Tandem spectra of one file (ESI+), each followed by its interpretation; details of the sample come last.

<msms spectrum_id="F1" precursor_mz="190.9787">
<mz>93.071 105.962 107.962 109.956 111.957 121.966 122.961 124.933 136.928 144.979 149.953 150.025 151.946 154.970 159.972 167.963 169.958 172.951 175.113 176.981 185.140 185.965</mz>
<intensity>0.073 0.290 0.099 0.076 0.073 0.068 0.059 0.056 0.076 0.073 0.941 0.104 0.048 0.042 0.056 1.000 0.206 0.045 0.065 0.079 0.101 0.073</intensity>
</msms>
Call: Likely inorganic or metal-containing ion. (p = 0.80). RT = 8.9 min

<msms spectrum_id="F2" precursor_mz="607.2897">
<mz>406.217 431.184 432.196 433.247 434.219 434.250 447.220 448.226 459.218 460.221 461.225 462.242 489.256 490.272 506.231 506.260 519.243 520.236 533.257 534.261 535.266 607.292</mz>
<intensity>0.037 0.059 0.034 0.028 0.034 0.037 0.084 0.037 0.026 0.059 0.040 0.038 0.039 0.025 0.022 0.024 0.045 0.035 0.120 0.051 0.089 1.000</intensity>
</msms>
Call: Likely formula C36H38N4O5 ([M+H]+, ion C36H39N4O5+). (p = 0.75). RT = 10.3 min.
Annotated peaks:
406.217 C29H28NO+
432.196 C30H26NO2+
433.247 C27H33N2O3+
447.220 C29H27N4O+
460.221 C27H30N3O4+
462.242 C32H32NO2+
489.256 C33H33N2O2+
506.231 C33H32NO4+
533.257 C33H33N4O3+ loss of C3H6O2
535.266 C33H35N4O3+ loss of C3H4O2
607.292 C36H39N4O5+ (precursor)

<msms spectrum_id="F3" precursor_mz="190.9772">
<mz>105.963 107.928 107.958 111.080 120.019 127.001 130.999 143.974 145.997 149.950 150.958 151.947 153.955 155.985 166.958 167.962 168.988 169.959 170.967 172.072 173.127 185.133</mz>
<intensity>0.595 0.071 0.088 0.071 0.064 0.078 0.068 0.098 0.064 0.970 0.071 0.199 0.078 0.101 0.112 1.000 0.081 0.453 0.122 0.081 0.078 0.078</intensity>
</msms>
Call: Likely inorganic or metal-containing ion. (p = 0.80). RT = 8.4 min

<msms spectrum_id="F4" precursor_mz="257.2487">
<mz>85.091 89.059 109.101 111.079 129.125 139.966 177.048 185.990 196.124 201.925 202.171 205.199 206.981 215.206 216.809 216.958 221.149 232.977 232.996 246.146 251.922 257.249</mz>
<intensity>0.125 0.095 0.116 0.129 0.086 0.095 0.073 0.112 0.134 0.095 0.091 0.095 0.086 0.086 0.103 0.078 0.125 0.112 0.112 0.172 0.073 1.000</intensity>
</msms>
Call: Ion formula C16H33O2+; adduct and structure open. This scan alone may not settle the call. RT = 10.1 min

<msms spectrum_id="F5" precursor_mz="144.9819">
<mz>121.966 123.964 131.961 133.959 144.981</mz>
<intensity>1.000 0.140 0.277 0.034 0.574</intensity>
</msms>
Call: Likely inorganic or metal-containing ion. (p = 0.80). RT = 8.7 min

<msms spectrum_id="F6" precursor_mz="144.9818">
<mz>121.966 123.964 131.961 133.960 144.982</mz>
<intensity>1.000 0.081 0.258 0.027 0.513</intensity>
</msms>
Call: Likely inorganic or metal-containing ion. (p = 0.80). RT = 9.7 min

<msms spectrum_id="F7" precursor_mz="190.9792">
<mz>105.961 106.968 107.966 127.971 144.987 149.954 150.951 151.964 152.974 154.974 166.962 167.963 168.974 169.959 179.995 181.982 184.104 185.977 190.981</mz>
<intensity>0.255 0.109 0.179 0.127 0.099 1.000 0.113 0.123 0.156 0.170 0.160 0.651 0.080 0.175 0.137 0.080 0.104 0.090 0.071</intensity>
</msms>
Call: Likely inorganic or metal-containing ion. (p = 0.80). RT = 10.2 min

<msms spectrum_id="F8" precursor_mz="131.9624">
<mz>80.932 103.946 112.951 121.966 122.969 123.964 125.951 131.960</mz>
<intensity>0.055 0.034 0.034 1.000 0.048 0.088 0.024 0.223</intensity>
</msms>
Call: Likely inorganic or metal-containing ion. This scan alone may not settle the call. (p = 0.73). RT = 8.5 min

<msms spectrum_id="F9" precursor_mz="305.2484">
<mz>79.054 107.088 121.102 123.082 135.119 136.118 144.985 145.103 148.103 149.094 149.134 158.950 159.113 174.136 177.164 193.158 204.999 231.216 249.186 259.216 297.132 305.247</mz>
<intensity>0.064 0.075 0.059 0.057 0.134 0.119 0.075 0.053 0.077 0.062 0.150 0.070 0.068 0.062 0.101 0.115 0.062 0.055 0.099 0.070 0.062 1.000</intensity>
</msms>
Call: Best ion formula, uncertain: C20H33O2+. RT = 8.8 min

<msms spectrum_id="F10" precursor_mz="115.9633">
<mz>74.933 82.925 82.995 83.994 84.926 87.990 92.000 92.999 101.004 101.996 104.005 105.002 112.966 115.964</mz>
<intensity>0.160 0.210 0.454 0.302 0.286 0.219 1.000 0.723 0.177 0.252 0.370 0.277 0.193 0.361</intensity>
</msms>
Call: Likely inorganic or metal-containing ion. This scan alone may not settle the call. (p = 0.75). RT = 10.5 min

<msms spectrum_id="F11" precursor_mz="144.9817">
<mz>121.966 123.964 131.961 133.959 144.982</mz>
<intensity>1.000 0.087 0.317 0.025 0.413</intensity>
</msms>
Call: Likely inorganic or metal-containing ion. (p = 0.80). RT = 10.4 min

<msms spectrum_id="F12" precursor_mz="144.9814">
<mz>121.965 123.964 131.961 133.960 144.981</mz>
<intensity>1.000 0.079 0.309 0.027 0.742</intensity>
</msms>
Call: Likely inorganic or metal-containing ion. (p = 0.80). RT = 11.4 min

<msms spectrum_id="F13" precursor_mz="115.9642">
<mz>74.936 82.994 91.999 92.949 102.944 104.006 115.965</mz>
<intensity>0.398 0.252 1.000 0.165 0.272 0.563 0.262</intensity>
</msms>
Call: Likely inorganic or metal-containing ion. This scan alone may not settle the call. (p = 0.74). RT = 11.4 min

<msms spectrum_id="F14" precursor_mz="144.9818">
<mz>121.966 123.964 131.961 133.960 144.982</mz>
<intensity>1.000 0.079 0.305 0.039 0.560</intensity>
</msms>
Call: Likely inorganic or metal-containing ion. (p = 0.80). RT = 9.1 min

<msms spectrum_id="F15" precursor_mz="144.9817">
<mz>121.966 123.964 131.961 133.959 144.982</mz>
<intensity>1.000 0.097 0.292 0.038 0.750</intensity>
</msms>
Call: Likely inorganic or metal-containing ion. (p = 0.80). RT = 10.9 min

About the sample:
Organism: Citrus sinensis
Mass spectrometer: maXis 4G
Extract: ethanol
Strain: Valencia orange
Material: leaf
Dataset: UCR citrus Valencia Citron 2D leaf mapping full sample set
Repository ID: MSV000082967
